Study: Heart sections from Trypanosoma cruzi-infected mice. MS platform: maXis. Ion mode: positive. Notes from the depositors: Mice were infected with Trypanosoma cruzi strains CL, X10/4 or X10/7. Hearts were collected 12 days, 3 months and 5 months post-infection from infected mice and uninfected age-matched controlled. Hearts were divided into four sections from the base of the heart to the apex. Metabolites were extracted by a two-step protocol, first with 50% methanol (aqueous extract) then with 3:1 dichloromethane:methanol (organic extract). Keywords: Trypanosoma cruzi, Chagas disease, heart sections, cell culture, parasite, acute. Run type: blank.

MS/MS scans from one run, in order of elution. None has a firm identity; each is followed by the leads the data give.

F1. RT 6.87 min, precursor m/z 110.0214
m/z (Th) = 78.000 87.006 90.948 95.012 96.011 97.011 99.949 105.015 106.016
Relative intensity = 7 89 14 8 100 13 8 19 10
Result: Reads as magnesium adduct ion (MgC2H4N3O+). A better scan would help confirm this. (p = 0.90)

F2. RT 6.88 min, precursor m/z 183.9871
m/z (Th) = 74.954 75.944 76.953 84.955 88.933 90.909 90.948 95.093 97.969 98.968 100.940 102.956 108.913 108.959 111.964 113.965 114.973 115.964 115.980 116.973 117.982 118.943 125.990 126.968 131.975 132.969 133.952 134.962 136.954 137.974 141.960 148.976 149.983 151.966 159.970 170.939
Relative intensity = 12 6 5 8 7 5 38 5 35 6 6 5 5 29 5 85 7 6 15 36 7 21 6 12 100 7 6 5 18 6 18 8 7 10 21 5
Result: Reads as inorganic or metal-containing ion. (p = 0.80)

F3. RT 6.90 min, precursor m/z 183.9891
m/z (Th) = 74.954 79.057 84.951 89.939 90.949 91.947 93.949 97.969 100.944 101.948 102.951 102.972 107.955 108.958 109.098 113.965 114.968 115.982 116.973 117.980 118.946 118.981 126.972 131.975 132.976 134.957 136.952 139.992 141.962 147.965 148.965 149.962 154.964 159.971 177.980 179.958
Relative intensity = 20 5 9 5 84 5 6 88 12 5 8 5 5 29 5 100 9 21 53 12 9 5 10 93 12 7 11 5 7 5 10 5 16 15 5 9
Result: Reads as inorganic or metal-containing ion. (p = 0.80)

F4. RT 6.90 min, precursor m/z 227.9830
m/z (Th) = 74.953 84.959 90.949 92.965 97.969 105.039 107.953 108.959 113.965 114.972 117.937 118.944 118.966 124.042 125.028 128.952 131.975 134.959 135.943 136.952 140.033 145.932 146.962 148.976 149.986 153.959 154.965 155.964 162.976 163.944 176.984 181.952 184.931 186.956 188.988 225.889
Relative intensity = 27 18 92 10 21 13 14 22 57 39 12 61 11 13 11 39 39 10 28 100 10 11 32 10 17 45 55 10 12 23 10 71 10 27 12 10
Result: Reads as inorganic or metal-containing ion. (p = 0.80)

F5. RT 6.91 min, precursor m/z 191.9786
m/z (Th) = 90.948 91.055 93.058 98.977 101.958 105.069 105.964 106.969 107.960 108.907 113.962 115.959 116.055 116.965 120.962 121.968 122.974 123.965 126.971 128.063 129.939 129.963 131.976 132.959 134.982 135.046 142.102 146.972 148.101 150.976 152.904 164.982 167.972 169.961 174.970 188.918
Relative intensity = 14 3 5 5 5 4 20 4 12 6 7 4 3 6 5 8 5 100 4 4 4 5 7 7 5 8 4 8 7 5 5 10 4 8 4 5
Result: Candidate ion formulas, none certain: C5H6NO3S2+, score 0.21.

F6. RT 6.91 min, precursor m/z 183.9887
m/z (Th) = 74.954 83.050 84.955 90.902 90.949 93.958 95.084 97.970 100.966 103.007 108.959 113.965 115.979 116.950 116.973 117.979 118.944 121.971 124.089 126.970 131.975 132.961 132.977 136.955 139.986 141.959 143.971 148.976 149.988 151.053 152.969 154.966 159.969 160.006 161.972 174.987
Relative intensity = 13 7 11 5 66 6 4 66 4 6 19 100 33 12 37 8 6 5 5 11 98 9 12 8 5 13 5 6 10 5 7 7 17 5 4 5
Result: Reads as inorganic or metal-containing ion. (p = 0.80)

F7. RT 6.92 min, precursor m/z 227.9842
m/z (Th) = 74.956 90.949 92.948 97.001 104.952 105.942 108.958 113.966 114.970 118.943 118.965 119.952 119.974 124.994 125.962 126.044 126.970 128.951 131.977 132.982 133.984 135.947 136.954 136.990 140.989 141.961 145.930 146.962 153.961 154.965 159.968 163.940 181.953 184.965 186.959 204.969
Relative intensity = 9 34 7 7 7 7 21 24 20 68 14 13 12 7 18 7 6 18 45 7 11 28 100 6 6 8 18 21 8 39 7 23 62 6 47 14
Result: Reads as inorganic or metal-containing ion. A better scan would help confirm this. (p = 0.78)

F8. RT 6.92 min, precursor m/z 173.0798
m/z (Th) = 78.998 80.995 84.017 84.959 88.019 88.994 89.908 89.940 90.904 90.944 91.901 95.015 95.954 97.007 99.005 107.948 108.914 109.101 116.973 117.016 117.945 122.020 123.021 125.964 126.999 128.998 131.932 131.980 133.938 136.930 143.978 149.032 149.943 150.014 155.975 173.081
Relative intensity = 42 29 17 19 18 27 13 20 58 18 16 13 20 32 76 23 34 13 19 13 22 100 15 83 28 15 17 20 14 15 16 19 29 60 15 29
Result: Ion formula probably C8H13O4+. This spectrum alone may not be enough to confirm it. Much of the strong signal is not assigned to this ion.

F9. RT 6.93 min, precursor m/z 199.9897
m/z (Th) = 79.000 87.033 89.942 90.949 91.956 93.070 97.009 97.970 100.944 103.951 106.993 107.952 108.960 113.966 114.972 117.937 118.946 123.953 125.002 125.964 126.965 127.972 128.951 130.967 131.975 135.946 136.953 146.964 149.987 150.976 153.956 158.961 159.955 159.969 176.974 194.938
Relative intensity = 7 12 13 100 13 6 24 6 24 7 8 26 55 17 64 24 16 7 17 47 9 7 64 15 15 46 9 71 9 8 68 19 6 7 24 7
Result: Reads as inorganic or metal-containing ion. (p = 0.80)

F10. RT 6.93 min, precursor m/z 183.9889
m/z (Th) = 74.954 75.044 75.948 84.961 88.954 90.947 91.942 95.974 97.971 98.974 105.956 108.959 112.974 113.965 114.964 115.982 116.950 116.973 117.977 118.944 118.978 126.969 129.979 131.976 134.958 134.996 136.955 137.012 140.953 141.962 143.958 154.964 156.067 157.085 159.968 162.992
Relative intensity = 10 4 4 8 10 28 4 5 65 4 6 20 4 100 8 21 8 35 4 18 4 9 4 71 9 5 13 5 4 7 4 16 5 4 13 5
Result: Reads as inorganic or metal-containing ion. (p = 0.80)

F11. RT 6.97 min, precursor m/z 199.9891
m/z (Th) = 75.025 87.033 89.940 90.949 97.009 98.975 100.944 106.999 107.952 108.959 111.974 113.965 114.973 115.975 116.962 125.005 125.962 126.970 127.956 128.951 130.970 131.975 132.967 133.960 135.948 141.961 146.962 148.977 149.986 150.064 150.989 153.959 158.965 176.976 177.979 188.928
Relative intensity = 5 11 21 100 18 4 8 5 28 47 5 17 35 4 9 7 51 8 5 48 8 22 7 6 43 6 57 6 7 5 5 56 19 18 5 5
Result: Reads as inorganic or metal-containing ion. (p = 0.80)

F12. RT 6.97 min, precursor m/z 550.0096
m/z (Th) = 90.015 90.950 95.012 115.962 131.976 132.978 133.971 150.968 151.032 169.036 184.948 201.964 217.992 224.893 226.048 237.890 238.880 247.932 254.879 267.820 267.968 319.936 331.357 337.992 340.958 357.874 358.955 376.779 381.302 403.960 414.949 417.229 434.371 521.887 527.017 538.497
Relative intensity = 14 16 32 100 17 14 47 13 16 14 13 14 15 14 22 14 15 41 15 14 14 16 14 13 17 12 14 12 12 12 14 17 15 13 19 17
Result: Reads as inorganic or metal-containing ion. A better scan would help confirm this. (p = 0.76)

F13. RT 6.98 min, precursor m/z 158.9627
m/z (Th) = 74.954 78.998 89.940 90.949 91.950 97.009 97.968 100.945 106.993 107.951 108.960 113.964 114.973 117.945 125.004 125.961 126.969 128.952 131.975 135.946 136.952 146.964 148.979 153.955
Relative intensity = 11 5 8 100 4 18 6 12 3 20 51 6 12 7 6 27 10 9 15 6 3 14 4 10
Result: Reads as inorganic or metal-containing ion. (p = 0.80)

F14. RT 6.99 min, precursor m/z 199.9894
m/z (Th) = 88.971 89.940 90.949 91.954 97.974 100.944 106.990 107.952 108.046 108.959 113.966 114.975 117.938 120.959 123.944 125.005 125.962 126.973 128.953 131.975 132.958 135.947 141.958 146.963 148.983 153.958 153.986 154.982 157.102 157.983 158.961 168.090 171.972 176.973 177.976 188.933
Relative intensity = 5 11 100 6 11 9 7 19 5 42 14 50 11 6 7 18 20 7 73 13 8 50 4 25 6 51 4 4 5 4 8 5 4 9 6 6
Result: Reads as inorganic or metal-containing ion. (p = 0.80)

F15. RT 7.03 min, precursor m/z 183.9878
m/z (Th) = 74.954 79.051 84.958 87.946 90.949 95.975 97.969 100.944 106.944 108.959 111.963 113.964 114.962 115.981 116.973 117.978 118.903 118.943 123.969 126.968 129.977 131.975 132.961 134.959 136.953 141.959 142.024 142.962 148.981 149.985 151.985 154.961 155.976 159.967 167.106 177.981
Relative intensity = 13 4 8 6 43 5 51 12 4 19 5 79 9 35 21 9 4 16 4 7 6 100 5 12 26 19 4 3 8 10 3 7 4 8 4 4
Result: Reads as inorganic or metal-containing ion. (p = 0.80)

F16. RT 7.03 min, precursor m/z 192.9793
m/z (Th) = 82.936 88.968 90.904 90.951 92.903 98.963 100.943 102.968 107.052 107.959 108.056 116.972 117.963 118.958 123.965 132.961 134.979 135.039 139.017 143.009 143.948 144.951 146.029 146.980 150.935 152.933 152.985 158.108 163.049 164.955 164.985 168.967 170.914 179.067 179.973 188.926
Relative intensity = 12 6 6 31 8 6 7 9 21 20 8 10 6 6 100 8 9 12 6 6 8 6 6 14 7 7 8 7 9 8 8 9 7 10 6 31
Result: Reads as inorganic or metal-containing ion. A better scan would help confirm this. (p = 0.78)
